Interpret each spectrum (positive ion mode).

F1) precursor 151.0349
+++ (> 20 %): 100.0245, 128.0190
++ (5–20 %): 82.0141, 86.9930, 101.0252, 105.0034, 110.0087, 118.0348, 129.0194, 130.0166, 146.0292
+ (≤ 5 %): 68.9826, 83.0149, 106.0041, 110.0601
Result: Probably not a sample metabolite as such: magnesium adduct ion, MgC5H7N2O2+. Estimated probability 0.79. Elutes at 0.1 min.

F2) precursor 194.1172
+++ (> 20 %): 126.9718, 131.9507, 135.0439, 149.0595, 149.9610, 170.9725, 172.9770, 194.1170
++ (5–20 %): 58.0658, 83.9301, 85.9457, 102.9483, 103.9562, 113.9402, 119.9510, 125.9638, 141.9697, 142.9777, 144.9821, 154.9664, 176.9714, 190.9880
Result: Precursor loses C2H7N to 149.0595, C3H9N to 135.0439. Tentative composition C11H16NO2+. This scan alone may not settle the call. Much of the strong signal is not assigned to this ion. Elutes at 0.1 min.

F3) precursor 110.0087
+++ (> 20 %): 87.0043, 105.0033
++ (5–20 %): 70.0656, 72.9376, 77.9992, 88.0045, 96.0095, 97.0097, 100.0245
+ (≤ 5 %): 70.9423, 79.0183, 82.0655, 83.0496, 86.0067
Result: Probably not a sample metabolite as such: magnesium adduct ion, MgC3H4NO2+. Estimated probability 0.94. Elutes at 0.1 min.

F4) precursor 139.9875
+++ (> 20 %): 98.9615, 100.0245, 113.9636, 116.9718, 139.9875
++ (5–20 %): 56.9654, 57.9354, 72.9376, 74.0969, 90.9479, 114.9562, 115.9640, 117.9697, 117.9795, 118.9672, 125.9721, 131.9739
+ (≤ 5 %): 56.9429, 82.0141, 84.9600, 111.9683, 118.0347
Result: Likely inorganic or metal-containing ion. Estimated probability 0.80. Elutes at 0.2 min.

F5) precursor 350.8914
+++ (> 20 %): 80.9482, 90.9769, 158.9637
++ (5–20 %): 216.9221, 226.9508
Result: Likely inorganic or metal-containing ion. Estimated probability 0.80. Elutes at 0.2 min.

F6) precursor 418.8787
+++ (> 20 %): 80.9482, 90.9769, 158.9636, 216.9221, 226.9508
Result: Likely inorganic or metal-containing ion. Estimated probability 0.80. Elutes at 0.2 min.

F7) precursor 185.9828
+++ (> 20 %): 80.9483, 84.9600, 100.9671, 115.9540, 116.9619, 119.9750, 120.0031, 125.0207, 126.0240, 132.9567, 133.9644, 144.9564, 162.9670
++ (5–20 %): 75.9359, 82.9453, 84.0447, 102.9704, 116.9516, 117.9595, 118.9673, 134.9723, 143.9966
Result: Likely inorganic or metal-containing ion. Estimated probability 0.80. Elutes at 0.2 min.

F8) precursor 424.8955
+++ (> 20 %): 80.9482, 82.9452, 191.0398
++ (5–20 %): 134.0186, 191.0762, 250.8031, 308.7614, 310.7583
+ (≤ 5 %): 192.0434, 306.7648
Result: Likely inorganic or metal-containing ion. This scan alone may not settle the call. Estimated probability 0.78. Elutes at 0.2 min.

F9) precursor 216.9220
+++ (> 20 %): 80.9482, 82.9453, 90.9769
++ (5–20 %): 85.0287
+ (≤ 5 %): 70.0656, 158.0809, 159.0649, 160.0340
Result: Probably not a sample metabolite as such: salt cluster ion, C2H2O4ClNa4+. Estimated probability 0.97. Elutes at 0.2 min.

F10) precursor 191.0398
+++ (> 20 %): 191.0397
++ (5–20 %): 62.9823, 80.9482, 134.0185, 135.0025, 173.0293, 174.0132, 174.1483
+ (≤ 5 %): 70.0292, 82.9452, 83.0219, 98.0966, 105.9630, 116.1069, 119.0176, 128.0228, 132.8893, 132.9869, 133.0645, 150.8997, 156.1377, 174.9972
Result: Precursor loses NH3 to 174.0132, H2O to 173.0293. Elutes at 0.3 min.

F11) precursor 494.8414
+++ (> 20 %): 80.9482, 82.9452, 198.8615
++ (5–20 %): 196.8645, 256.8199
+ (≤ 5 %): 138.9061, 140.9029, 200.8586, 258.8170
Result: Likely inorganic or metal-containing ion. Estimated probability 0.80. Elutes at 0.3 min.

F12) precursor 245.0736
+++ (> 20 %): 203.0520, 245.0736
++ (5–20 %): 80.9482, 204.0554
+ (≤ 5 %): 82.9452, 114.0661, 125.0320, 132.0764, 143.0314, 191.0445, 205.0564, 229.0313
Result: [M+Na]+ of C7H14N2O6; best candidate, uncertain: NC(=O)NC1OC(CO)C(O)C(O)C1O. Likely class: Organooxygen compounds. Another ion of the same compound would help confirm this. Estimated probability 0.51. Elutes at 0.3 min.

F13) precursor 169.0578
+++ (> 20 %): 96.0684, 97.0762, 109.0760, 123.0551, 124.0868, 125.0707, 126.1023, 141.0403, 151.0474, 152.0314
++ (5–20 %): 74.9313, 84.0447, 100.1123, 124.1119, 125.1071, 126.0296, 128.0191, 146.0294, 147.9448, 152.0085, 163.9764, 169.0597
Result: Precursor loses NH3 to 152.0314, H2O to 151.0474. Fragment formulas: 152.0314 C5H7NNaO3+, 151.0474 C5H8N2NaO2+, 84.0447 C4H6NO+. The ion is C5H10N2NaO3+. Elutes at 0.3 min.

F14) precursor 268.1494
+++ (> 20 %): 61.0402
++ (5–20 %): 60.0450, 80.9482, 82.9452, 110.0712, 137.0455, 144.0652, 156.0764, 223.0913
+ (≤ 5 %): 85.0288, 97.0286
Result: Precursor loses C2H7N to 223.0913. Low-mass fragments fit 137.0455 C5H5N4O+, 110.0712 C5H8N3+. Elutes at 0.3 min.

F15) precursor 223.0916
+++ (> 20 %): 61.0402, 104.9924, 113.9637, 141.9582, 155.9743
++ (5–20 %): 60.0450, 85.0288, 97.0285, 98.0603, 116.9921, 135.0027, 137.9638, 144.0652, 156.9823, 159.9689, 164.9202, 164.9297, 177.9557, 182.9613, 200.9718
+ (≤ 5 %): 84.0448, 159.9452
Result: Precursor loses C6H10O5 to 61.0402. Peaks explained: 144.0652 C6H10NO3+, 97.0285 C5H5O2+, 85.0288 C4H5O2+, 60.0450 C2H6NO+. [M+H]+ of C7H14N2O6; best candidate, uncertain: NC(=O)NC1OC(CO)C(O)C(O)C1O. Likely class: Organooxygen compounds. Estimated probability 0.56. Elutes at 0.3 min.
Chance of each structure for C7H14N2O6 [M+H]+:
- 56% NC(=O)NC1OC(CO)C(O)C(O)C1O
- 44% something else

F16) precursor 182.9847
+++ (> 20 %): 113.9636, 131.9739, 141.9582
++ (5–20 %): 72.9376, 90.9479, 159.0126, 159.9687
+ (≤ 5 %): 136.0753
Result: Likely inorganic or metal-containing ion. Estimated probability 0.80. Elutes at 0.3 min.

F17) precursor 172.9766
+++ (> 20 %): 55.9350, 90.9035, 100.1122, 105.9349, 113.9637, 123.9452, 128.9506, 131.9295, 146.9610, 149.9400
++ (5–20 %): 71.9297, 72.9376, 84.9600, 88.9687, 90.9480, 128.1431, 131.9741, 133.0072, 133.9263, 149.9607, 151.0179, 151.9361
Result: Likely inorganic or metal-containing ion. Estimated probability 0.80. Elutes at 0.3 min.

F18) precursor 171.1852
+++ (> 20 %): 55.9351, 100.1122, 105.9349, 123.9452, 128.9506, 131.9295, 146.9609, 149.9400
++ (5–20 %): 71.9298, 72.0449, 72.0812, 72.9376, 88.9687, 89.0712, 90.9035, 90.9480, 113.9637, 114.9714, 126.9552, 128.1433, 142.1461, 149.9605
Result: Likely inorganic or metal-containing ion. Estimated probability 0.80. Elutes at 0.3 min.

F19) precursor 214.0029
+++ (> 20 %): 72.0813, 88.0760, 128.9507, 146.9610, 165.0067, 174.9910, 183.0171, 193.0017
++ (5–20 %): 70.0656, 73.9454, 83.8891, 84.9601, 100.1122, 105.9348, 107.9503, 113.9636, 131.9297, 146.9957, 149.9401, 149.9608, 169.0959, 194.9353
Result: Probably not a sample metabolite as such: iron adduct ion, FeC6H10N2O3+. Estimated probability 0.84. Elutes at 0.3 min.

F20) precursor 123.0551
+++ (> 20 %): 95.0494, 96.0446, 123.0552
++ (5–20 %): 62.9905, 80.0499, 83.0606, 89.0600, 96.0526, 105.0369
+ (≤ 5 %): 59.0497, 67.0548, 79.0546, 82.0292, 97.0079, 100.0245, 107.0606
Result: Precursor loses HCN to 96.0446, HNCO to 80.0499. The ion is C6H7N2O+. Elutes at 0.3 min.

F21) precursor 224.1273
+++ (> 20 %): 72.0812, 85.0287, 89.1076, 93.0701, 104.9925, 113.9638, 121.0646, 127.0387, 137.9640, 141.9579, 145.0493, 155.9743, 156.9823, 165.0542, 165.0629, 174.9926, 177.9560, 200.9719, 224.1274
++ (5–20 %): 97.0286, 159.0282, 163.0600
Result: Precursor loses C3H9N to 165.0542. Low-mass fragments fit 127.0387 C6H7O3+, 121.0646 C8H9O+, 97.0286 C5H5O2+, 93.0701 C7H9+, 89.1076 C4H13N2+, 85.0287 C4H5O2+. Elutes at 0.3 min.

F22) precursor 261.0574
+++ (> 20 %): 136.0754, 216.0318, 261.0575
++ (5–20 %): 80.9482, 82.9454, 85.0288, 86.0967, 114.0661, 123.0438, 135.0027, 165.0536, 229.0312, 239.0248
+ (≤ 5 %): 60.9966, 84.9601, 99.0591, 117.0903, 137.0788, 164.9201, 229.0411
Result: Precursor loses CH4O to 229.0312. Low-mass fragments fit 123.0438 C7H7O2+, 114.0661 C4H8N3O+. Elutes at 0.3 min.

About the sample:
Organism: Homo sapiens
Mass spectrometer: Q Exactive
Study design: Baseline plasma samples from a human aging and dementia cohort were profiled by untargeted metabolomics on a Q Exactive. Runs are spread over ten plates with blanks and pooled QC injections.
Material: blood plasma
Project: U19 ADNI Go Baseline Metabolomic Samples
